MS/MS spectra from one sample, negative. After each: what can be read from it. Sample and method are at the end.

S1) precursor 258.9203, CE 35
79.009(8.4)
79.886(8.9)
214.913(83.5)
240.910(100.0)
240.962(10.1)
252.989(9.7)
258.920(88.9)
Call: Likely inorganic or metal-containing ion. Confidence 0.65. RT 26.5 min.

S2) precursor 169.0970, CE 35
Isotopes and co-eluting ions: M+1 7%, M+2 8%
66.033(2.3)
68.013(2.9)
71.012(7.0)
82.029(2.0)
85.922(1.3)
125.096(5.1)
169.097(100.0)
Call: Tentative composition C8H13N2O2-. This spectrum alone may not be enough to confirm it. RT 27.9 min.

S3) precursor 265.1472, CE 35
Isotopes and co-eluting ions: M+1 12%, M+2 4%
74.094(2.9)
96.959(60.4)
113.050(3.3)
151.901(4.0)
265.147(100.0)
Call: Ion C12H25O4S-, likely [M-H]- of C12H26O4S; structure open. RT 26.7 min.

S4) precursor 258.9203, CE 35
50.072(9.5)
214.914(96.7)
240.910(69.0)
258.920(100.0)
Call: Likely inorganic or metal-containing ion. This scan alone may not settle the call. Confidence 0.78. RT 27.1 min.

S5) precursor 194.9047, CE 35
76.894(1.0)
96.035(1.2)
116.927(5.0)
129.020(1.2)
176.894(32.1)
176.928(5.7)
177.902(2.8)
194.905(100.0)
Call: Likely inorganic or metal-containing ion. Confidence 0.80. RT 27.3 min.

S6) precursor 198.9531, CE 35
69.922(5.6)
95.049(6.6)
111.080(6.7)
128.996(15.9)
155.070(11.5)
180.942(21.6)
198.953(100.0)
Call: Likely inorganic or metal-containing ion. This scan alone may not settle the call. Confidence 0.78. RT 26.7 min.

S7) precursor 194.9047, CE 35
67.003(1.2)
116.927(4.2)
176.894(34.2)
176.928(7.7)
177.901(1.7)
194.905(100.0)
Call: Likely inorganic or metal-containing ion. Confidence 0.80. RT 26.4 min.

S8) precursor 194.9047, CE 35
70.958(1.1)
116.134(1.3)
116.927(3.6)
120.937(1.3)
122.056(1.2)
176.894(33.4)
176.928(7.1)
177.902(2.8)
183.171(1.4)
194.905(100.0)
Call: Likely inorganic or metal-containing ion. Confidence 0.80. RT 27.8 min.

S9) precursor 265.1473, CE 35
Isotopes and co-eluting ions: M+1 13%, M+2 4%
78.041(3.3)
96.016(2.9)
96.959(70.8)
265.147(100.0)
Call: Ion C12H25O4S-, likely [M-H]- of C12H26O4S; structure open. RT 27.4 min.

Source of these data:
Sample origin: Mus musculus
Instrument: Thermo Q Exactive Orbitrap
Material: placenta
Genotype: wild type
Method: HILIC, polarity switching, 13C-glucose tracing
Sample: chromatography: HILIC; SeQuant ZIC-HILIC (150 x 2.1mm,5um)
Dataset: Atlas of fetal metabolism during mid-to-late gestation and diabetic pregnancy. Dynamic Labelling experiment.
